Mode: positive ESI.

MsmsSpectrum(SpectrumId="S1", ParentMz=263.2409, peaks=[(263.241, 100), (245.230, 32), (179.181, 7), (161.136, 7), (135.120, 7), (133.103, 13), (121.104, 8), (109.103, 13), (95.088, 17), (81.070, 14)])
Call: Ion formula C18H31O+; adduct and structure open. A better scan would help confirm this. Observed at 5.9 min.

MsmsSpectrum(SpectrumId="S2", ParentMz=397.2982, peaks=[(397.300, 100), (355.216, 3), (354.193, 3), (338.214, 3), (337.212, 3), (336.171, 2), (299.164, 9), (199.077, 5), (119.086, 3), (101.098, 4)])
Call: No formula scored well. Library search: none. Observed at 6.0 min.

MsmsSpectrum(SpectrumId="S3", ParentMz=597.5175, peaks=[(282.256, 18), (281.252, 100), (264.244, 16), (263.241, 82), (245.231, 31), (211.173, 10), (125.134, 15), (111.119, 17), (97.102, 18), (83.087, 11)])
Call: Ion formula C36H69O6+; adduct and structure open. A better scan would help confirm this. Some main peaks are unassigned, so the spectrum may be mixed. Observed at 6.0 min.

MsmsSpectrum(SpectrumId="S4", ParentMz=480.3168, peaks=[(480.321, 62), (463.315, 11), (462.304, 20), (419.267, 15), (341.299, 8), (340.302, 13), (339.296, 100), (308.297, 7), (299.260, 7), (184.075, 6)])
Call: Best ion formula, uncertain: C27H46NO4S+. The call may need more than this one scan. Confidence 0.78. Observed at 6.0 min.
Fragment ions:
  480.321 precursor
  462.304 C27H44NO3S+ (loss of H2O)
  419.267 C25H39O3S+ (loss of C2H7NO)
  308.297 C20H38NO+
  299.260 C18H35O3+
  184.075 C12H10NO+

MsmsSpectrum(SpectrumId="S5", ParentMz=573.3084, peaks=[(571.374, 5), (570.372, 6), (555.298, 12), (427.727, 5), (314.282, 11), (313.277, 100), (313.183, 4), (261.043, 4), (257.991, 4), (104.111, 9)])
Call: Tentatively the lipid LPI 16:0 (C25H49O12P, [M+H]+). Confidence 0.59. Observed at 6.0 min.
Fragment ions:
  555.298 C25H48O11P+ (loss of H2O)
  313.277 C19H37O3+
  313.183 C20H25O3+
  261.043 C13H9O6+

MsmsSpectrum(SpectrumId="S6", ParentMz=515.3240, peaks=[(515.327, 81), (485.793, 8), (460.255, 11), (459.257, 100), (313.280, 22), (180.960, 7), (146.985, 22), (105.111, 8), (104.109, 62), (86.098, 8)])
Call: Best ion formula, uncertain: C29H49NaO4P+. This ion alone may not settle the call. Some main peaks are unassigned, so the spectrum may be mixed. Observed at 6.1 min.

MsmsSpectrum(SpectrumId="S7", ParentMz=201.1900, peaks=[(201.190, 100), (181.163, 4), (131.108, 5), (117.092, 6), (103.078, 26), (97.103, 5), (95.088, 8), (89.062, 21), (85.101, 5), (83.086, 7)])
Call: No formula scored well. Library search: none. Observed at 6.1 min.

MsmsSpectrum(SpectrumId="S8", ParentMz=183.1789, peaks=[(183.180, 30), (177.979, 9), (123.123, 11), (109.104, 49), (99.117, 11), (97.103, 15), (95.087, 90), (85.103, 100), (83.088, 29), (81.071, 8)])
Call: No formula scored well. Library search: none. Observed at 6.1 min.

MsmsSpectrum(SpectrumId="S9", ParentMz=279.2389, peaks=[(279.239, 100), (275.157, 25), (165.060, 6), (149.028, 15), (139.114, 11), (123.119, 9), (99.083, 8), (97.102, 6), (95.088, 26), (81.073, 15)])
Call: No formula scored well. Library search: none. Observed at 6.1 min.

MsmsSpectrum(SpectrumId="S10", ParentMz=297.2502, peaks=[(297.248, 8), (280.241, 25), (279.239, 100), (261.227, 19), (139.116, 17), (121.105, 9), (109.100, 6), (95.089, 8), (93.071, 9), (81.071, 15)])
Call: Neutral losses: H2O to 279.239, 2 H2O to 261.227. By mass alone: 93.071 C7H9+, 81.071 C6H9+. No formula scored well. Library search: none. Observed at 6.2 min.

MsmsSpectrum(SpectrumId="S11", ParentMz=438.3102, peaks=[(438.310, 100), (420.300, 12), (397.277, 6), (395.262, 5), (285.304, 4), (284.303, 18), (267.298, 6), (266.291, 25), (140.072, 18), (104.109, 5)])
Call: Neutral losses: H2O to 420.300. No formula scored well. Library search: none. Observed at 6.2 min.

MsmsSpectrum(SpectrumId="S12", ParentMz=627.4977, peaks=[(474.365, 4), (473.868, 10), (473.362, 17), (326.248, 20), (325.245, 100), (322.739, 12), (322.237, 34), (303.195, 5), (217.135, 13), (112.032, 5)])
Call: Tentative formulas, best first: C35H67N2O7+ (81% of fragment height). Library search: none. Observed at 6.2 min.

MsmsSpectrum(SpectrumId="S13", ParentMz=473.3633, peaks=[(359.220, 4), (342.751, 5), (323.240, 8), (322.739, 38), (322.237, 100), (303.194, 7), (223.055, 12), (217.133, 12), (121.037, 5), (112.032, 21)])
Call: Best ion formula, uncertain: C30H49O4+. This ion alone may not settle the call. Some main peaks are unassigned, so the spectrum may be mixed. Observed at 6.3 min.

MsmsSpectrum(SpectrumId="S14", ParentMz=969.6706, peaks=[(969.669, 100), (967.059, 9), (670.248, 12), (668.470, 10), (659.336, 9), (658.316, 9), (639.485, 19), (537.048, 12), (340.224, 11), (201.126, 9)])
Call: Ion formula C48H98NaO17+; adduct and structure open. This ion alone may not settle the call. Observed at 6.4 min.

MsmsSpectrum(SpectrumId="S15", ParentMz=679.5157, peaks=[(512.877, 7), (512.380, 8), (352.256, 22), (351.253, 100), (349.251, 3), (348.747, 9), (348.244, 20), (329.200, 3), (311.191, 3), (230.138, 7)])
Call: Best ion formula, uncertain: C38H72NaO8+. A better scan would help confirm this. Confidence 0.76. Observed at 6.5 min.

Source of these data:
Organism: Homo sapiens
Mass spectrometer: impact
Study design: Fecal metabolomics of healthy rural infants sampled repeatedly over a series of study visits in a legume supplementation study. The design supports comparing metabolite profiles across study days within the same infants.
Sample: time: day 12; clinical group: healthy; method: C18 reverse phase, ESI positive, Maxis Impact HD; extract: ethanol-water (9:1); material: feces
Dataset: Malawi Legume Study
